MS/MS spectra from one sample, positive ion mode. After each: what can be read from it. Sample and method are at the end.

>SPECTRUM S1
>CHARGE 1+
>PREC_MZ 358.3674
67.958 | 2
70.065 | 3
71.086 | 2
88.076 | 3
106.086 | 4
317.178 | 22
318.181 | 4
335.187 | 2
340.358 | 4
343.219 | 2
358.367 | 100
Ion C22H48NO2+, likely [M+NH4]+ of C22H44O2; structure open. Retention time: 6.9 min.

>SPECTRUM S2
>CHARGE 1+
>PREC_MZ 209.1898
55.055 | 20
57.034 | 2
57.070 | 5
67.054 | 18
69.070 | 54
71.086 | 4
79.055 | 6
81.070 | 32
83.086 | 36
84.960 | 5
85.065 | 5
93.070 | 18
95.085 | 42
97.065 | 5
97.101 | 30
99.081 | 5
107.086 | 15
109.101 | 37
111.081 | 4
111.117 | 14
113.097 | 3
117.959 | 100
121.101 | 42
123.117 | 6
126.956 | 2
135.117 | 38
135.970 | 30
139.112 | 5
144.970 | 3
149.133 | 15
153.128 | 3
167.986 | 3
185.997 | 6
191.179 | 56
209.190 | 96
Ion formula C14H25O+; adduct and structure open. Retention time: 6.9 min.
Peak assignments: 55.055: C4H7+; 57.070: C4H9+; 67.054: C5H7+; 69.070: C5H9+; 79.055: C6H7+; 81.070: C6H9+; 83.086: C6H11+; 85.065: C5H9O+; 93.070: C7H9+; 95.085: C7H11+; 97.065: C6H9O+; 97.101: C7H13+; 99.081: C6H11O+; 107.086: C8H11+; 109.101: C8H13+; 111.081: C7H11O+; 111.117: C8H15+; 121.101: C9H13+; 123.117: C9H15+; 135.117: C10H15+; 139.112: C9H15O+; 149.133: C11H17+; 191.179: C14H23+; 209.190: C14H25O+ precursor

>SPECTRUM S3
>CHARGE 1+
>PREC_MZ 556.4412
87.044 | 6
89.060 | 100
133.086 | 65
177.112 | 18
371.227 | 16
[M+NH4]+ of C28H58O9; probably Octaethylene glycol monododecyl ether, CCCCCCCCCCCCOCCOCCOCCOCCOCCOCCOCCOCCO or a near isomer. Likely class: Organooxygen compounds. Retention time: 6.9 min.
Peak assignments: 87.044: C4H7O2+; 89.060: C4H9O2+; 133.086: C6H13O3+; 177.112: C8H17O4+; 371.227: C16H35O9+
Candidates for C28H58O9 [M+NH4]+, with the chance of each: Octaethylene glycol monododecyl ether, CCCCCCCCCCCCOCCOCCOCCOCCOCCOCCOCCOCCO, p=75%; other, p=25%

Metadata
Sample origin: Mus musculus
Acquired on: Q Exactive
Study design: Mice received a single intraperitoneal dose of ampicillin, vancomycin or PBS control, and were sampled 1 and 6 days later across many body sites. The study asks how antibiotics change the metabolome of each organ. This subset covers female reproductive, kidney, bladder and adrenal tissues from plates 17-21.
Material: adrenal gland
Method: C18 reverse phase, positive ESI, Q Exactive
Extract: methanol-water (1:1)
Sex: female
Dataset: ABX 3D Mouse Plates 17-21
Accession: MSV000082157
